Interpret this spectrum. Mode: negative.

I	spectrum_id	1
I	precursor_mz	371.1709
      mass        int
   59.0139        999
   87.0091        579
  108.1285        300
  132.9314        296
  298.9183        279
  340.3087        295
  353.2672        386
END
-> The ion is C18H27O8-. A better scan would help confirm this. The spectrum may be mixed. tR 12.2 min. Energy setting: 30.
Annotated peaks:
  87.0091: C3H3O3-
  59.0139: C2H3O2-

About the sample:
Sample origin: Caenorhabditis elegans
Mass spectrometer: Thermo Orbitrap ID-X Tribrid
Preparation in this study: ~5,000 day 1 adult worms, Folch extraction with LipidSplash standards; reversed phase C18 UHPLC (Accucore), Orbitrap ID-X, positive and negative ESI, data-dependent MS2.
Sample: method: negative mode lipidomics, C18; medium: NGM plates with OP50, 51 mM NaCl; time: day 1 adult; genotype: osm-8(dr170) ptr-23(dr180) double mutant; material: whole worms (day 1 adults)
Dataset: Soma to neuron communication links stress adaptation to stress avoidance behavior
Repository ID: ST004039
